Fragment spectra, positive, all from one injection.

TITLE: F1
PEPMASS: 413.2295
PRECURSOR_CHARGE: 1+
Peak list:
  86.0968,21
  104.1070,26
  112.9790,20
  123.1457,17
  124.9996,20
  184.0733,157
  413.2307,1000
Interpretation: Small ions: 104.1070 C5H14NO+, 86.0968 C5H12N+. Often a marker: 104.1070 (choline); isomers are possible. Retention 5.9 min.

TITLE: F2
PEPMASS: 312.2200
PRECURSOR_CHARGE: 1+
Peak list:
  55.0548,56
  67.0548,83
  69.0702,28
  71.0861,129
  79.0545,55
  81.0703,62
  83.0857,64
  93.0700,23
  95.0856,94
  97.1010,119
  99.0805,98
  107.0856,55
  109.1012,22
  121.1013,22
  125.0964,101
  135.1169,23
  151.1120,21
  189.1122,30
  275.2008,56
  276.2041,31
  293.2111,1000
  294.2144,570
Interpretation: Small ions: 107.0856 C8H11+, 99.0805 C6H11O+, 97.1010 C7H13+, 95.0856 C7H11+, 83.0857 C6H11+, 81.0703 C6H9+, 79.0545 C6H7+, 71.0861 C5H11+, 67.0548 C5H7+, 55.0548 C4H7+. Retention 5.9 min.

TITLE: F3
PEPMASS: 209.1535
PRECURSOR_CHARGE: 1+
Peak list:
  67.0547,302 "C5H7+ (loss of C8H14O2)"
  79.0544,190 "C6H7+ (loss of C7H14O2)"
  81.0701,643 "C6H9+ (loss of C7H12O2)"
  91.0543,98 "C7H7+ (loss of C6H14O2)"
  93.0699,471 "C7H9+ (loss of C6H12O2)"
  95.0856,413 "C7H11+ (loss of C6H10O2)"
  97.0649,296 "C6H9O+ (loss of C7H12O)"
  107.0857,162 "C8H11+ (loss of C5H10O2)"
  111.0805,140 "C7H11O+ (loss of C6H10O)"
  117.0699,126
  117.9597,1000
  121.1013,95 "C9H13+ (loss of C4H8O2)"
  131.0858,139 "C10H11+ (loss of C3H10O2)"
  133.1013,122 "C10H13+ (loss of C3H8O2)"
  135.1170,377 "C10H15+ (loss of C3H6O2)"
  135.9701,231
  149.1327,220 "C11H17+ (loss of C2H4O2)"
  159.1174,259 "C12H15+ (loss of CH6O2)"
  177.1277,290 "C12H17O+ (loss of CH4O)"
  181.1013,110
  203.9389,114
  209.1541,276 "precursor"
Interpretation: Composition C13H21O2+; not identified further. A better scan would help confirm this. Confidence 0.95. Retention 5.9 min.

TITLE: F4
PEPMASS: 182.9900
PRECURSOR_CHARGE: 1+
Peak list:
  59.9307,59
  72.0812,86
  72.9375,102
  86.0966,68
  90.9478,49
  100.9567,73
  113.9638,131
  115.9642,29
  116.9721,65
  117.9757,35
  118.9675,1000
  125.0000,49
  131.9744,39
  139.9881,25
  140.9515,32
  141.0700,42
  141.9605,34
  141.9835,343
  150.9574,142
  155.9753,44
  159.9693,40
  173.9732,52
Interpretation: Likely inorganic or metal-containing ion. Confidence 0.80. Retention 5.8 min.

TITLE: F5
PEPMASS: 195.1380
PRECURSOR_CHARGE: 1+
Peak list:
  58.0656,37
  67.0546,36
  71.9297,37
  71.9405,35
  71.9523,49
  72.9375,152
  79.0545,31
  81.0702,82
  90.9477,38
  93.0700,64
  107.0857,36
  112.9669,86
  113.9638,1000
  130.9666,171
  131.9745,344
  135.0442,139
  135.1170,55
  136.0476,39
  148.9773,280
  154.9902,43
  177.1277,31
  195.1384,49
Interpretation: Ion C12H19O2+, likely [M+H]+ of C12H18O2; structure open. Some main peaks are unassigned, so the spectrum may be mixed. Retention 5.8 min.

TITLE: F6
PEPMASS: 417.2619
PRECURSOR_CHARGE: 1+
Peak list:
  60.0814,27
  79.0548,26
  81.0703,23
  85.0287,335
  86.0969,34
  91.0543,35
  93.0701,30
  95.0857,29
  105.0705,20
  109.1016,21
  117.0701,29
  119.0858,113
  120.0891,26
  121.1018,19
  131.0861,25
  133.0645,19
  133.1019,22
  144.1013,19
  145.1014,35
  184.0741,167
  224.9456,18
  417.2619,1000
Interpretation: Small ions: 145.1014 C11H13+, 133.1019 C10H13+, 131.0861 C10H11+, 121.1018 C9H13+, 119.0858 C9H11+, 117.0701 C9H9+, 109.1016 C8H13+, 105.0705 C8H9+, 95.0857 C7H11+, 93.0701 C7H9+, 91.0543 C7H7+, 86.0969 C5H12N+, 85.0287 C4H5O2+, 81.0703 C6H9+, 79.0548 C6H7+, 60.0814 C3H10N+. Often a marker: 85.0287 (the acylcarnitine marker); isomers are possible. Retention 5.9 min.

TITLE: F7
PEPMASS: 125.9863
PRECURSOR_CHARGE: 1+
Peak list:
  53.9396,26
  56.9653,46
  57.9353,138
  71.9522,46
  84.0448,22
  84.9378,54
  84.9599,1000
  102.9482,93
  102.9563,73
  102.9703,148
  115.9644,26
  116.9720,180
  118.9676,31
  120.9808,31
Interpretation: Likely inorganic or metal-containing ion. Confidence 0.80. Retention 5.9 min.

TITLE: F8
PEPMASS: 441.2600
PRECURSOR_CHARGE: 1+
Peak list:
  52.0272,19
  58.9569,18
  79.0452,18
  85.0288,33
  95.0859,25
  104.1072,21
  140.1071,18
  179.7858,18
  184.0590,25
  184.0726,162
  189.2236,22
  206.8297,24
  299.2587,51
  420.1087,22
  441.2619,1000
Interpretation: Formula candidates: C22H37N2O7+ (52% of fragment height). Small ions: 140.1071 C8H14NO+, 104.1072 C5H14NO+, 95.0859 C7H11+, 85.0288 C4H5O2+. Retention 5.9 min.

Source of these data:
Organism: Mus musculus
Acquired on: Q Exactive
Preparation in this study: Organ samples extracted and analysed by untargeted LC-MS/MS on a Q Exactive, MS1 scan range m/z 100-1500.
Sex: female
Material: heart
Study: ABX 3D Mouse Plates 22-28
